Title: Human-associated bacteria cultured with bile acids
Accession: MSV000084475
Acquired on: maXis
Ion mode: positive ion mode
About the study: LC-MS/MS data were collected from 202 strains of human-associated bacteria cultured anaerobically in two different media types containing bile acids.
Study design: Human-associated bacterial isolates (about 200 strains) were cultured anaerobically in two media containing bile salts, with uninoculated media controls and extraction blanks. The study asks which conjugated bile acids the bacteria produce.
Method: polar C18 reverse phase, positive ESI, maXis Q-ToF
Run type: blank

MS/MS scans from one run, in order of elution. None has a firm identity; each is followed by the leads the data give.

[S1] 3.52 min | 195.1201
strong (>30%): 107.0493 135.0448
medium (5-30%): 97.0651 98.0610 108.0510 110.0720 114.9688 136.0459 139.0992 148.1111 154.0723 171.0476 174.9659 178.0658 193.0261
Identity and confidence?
The ion is C11H16NO2+. What was isolated is the M+1 isotope of that ion.

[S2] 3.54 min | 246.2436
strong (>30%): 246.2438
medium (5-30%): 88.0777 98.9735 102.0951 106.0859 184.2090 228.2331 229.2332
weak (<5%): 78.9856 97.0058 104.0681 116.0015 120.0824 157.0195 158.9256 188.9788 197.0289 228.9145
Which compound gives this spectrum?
The ion is C14H32NO2+. A better scan would help confirm this.

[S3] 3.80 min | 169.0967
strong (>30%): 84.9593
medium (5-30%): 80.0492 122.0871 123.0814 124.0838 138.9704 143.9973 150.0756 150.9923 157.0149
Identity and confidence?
Low-mass fragments fit 123.0814 C8H11O+, 80.0492 C5H6N+. Formula: undetermined. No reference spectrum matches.

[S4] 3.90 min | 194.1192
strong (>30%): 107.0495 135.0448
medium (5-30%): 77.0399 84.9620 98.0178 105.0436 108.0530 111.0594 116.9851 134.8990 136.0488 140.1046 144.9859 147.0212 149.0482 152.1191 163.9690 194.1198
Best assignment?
Precursor loses C3H9N to 135.0448. Low-mass fragments fit 107.0495 C7H7O+. Formula: undetermined. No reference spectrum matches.

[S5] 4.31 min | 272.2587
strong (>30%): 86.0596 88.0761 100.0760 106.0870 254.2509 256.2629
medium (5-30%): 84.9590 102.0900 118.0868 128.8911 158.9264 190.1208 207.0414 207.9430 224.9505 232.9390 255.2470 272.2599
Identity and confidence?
Likely formula C16H33NO2 ([M+H]+, ion C16H34NO2+).

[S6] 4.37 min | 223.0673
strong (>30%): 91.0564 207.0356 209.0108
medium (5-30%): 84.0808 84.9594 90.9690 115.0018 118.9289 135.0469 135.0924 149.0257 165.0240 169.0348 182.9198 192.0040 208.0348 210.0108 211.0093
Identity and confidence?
Precursor loses 3 H2O to 169.0348. Low-mass fragments fit 115.0018 C4H3O4+, 84.0808 C5H10N+. Formula: undetermined. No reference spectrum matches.

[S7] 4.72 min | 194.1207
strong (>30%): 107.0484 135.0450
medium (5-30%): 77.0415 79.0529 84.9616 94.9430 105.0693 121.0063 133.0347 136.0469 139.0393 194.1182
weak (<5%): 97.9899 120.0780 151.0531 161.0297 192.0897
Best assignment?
Formula: undetermined. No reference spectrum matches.

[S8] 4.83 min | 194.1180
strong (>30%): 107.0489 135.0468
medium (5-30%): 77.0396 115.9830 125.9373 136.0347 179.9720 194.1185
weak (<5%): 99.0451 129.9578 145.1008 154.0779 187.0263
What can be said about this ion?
The ion is C11H16NO2+. A better scan would help confirm this.

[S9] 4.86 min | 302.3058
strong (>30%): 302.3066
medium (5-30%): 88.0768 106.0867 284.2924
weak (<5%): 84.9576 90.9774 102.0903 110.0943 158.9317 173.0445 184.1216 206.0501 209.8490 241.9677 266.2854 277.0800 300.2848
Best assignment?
The ion is C18H40NO2+.

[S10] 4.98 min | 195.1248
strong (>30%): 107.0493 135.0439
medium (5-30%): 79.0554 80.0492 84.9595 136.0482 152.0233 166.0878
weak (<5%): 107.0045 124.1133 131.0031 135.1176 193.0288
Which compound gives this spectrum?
Low-mass fragments fit 80.0492 C5H6N+. Formula: undetermined. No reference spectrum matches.

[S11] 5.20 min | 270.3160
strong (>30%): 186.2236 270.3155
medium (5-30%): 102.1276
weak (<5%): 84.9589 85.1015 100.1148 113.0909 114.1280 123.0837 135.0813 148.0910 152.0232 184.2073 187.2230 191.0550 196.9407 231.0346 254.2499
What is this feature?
The ion is C18H40N+. A better scan would help confirm this.

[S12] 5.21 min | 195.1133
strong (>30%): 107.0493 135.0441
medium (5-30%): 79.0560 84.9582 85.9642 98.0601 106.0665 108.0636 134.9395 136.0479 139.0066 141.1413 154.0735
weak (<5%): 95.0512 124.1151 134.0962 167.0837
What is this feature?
The ion is C10H15N2O2+. A better scan would help confirm this.
Structure candidates for C10H14N2O2 [M+H]+, most likely first: 2-aminoethyl 4-(aminomethyl)benzoate, NCCOC(=O)c1ccc(CN)cc1: 0.05; N-(2-aminoethyl)-2-(4-hydroxyphenyl)acetamide, NCCNC(=O)Cc1ccc(O)cc1: 0.03; 4-[(2-aminoethylamino)methyl]benzoic acid, NCCNCc1ccc(C(=O)O)cc1: 0.03; not listed: 0.89
Assigned peaks: 135.0441: C8H7O2+ (loss of C2H8N2); 107.0493: C7H7O+ (loss of C3H8N2O); 98.0601: C5H8NO+ (loss of C5H7NO)

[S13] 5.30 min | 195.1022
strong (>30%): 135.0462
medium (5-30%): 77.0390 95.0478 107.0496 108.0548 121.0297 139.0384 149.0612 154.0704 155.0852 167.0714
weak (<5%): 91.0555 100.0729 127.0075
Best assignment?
Tentative composition C11H15O3+. A better scan would help confirm this. Some main peaks are unassigned, so the spectrum may be mixed.

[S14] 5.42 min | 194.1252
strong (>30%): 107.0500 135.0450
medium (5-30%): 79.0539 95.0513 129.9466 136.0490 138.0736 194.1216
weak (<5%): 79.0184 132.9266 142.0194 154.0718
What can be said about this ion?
Formula: undetermined. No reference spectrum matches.

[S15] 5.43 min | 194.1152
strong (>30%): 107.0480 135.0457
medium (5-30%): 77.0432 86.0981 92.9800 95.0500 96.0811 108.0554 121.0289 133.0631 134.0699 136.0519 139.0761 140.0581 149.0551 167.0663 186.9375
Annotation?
Low-mass fragments fit 96.0811 C6H10N+. Formula: undetermined. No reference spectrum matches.

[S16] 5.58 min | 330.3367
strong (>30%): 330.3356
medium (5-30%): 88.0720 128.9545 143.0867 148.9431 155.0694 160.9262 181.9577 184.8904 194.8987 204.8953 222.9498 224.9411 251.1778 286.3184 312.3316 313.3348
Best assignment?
Tentative composition C20H44NO2+.

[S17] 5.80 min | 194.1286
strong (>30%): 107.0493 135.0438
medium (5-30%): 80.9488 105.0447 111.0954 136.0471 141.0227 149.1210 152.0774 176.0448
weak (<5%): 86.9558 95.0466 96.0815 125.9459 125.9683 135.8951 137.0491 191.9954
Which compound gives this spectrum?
Tentative composition C10H16N3O+.
Assigned peaks: 107.0493: C7H7O+ (loss of C3H9N3); 105.0447: C6H5N2+ (loss of C4H11NO); 96.0815: C6H10N+ (loss of C4H6N2O)

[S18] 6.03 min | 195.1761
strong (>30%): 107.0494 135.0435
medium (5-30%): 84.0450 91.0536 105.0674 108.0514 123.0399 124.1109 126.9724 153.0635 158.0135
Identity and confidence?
Formula: undetermined. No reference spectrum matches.

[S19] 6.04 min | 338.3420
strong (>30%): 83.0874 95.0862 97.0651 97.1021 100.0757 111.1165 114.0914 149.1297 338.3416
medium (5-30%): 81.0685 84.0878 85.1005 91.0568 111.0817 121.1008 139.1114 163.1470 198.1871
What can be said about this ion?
The ion is C22H44NO+.

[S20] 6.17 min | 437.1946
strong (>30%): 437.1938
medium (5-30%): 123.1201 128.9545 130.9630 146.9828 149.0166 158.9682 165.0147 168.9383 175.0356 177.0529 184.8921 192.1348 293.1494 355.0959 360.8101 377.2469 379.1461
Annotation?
Tentative composition C24H30NaO6+. A better scan would help confirm this.

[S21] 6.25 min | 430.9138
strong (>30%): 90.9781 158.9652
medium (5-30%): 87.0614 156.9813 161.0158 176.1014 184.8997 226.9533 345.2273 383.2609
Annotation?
Probably not a sample metabolite as such: salt cluster ion, C6H6O12Na7+.

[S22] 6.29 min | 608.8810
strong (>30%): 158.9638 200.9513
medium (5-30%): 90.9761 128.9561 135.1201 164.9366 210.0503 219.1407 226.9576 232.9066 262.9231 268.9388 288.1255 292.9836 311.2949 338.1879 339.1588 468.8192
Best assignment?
Likely inorganic or metal-containing ion.

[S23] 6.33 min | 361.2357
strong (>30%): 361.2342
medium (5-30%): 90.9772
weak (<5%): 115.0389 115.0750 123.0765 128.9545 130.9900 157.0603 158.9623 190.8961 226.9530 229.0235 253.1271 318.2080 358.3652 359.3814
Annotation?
Tentative composition C20H34NaO4+. A better scan would help confirm this.

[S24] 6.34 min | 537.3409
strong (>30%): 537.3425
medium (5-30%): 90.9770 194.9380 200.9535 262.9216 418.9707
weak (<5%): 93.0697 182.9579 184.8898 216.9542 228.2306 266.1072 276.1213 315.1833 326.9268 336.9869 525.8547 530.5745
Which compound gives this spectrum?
Tentative composition C28H50NaO8+. A better scan would help confirm this.

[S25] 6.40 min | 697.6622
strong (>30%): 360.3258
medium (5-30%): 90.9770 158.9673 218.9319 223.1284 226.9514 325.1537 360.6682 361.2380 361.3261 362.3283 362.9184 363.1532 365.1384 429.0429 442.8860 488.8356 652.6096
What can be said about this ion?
Tentative composition C44H86N2NaO2+. A better scan would help confirm this.
